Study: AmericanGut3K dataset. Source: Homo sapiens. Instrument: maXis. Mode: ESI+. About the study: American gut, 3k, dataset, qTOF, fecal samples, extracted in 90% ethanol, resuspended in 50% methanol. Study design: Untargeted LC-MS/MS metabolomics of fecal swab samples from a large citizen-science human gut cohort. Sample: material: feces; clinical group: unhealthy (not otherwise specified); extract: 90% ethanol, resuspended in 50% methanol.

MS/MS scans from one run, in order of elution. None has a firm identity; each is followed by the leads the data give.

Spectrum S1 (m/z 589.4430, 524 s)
587.416;230,586.437;93,256.236;78,255.230;550 C16H31O2+,233.171;75,228.204;93,227.201;999,199.168;815 C12H23O2+,175.133;263 C9H19O3+,173.152;177 C10H21O2+,171.137;525 C10H19O2+,117.090;510 C6H13O2+,115.110;304,101.094;79
Interpretation: Best ion formula, uncertain: C36H61O6+. This scan alone may not settle the call. Confidence 0.79.

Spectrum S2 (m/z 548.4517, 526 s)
548.444;125 precursor,546.393;193,545.398;80,331.247;86 C18H35O5+,312.295;139,311.296;370,282.281;88,255.231;163 C16H31O2+,228.206;191,227.200;896 C14H27O2+,200.169;293,199.169;999 C12H23O2+,171.138;173 C10H19O2+,87.100;77
Interpretation: Best ion formula, uncertain: C30H62NO7+. This scan alone may not settle the call. Confidence 0.80.

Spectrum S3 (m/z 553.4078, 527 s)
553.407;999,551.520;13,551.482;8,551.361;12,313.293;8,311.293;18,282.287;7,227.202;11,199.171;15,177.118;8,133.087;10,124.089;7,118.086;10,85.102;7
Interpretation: Ion formula C30H58NaO7+; adduct and structure open. Another ion of the same compound would help confirm this.

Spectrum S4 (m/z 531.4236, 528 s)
529.367;142,311.287;145,255.232;699,233.173;274 C12H25O4+,228.207;235,227.199;999 C14H27O2+,200.167;297,199.169;921 C12H23O2+,199.136;212,175.134;390,171.136;725 C10H19O2+,146.108;160 C11H14+•,117.089;423,98.983;142
Interpretation: Ion formula C30H59O7+; adduct and structure open. This scan alone may not settle the call. Confidence 0.92.

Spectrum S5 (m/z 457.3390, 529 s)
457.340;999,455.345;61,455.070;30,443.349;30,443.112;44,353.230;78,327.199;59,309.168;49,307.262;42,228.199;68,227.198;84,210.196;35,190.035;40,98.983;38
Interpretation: Best ion formula, uncertain: C28H45N2O3+. This scan alone may not settle the call.

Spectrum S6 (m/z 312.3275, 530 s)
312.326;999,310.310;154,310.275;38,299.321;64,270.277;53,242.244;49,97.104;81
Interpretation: Best ion formula, uncertain: C20H42NO+. This scan alone may not settle the call.

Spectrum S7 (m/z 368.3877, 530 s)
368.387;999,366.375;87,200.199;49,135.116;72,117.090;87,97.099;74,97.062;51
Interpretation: Best ion formula, uncertain: C24H50NO+. This scan alone may not settle the call.

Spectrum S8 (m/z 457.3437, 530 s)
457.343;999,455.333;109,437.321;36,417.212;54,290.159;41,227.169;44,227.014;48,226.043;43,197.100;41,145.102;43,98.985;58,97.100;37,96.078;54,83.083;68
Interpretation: Best ion formula, uncertain: C28H45N2O3+. This scan alone may not settle the call.

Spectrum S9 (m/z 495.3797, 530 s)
457.342;65,436.355;81,435.357;226 C24H52O4P+ (C2H4O2 lost),267.171;271 C12H28O4P+,98.983;999 H4O4P+
Interpretation: Best ion formula, uncertain: C26H56O6P+. This scan alone may not settle the call. Confidence 0.70.

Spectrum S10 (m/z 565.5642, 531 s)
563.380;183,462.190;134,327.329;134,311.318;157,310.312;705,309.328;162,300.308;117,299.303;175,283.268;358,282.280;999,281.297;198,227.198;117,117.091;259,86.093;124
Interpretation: Small ions: 117.091 C6H13O2+. No confident formula. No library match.

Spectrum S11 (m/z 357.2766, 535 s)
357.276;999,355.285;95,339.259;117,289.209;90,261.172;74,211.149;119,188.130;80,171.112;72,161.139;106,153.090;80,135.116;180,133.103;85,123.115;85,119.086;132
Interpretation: Best ion formula, uncertain: C24H37O2+. This scan alone may not settle the call.

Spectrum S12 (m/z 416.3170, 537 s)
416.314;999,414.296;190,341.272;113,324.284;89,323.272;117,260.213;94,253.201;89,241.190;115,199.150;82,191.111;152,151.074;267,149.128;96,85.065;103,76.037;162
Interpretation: Best ion formula, uncertain: C26H42NO3+.

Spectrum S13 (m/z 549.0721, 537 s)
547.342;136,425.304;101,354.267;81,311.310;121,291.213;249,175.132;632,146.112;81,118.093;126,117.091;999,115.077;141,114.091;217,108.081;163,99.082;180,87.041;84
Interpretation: Small ions: 117.091 C6H13O2+, 114.091 C6H12NO+. No confident formula. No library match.

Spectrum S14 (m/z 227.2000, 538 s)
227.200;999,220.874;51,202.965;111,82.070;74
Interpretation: Best ion formula, uncertain: C14H27O2+.

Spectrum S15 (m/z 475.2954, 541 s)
475.294;74 precursor,435.361;143,419.233;67 C24H36O4P+ (C4H8 lost),363.170;101 C20H28O4P+ (C8H16 lost),307.111;75,267.173;166 C19H23O+,251.046;94 C12H12O4P+,116.992;74,98.983;999 H4O4P+
Interpretation: Best ion formula, uncertain: C28H44O4P+. This scan alone may not settle the call. Confidence 0.88.
Ranked candidates for C28H43O4P [M+H]+: 12% CC(C)(C)CC(C)(C)c1ccc(OP(=O)(O)Oc2ccc(C(C)(C)CC(C)(C)C)cc2)cc1 | 4% bis(2,4-ditert-butylphenyl) hydrogen phosphate, CC(C)(C)c1ccc(OP(=O)(O)Oc2ccc(C(C)(C)C)cc2C(C)(C)C)c(C(C)(C)C)c1 | 84% none of these
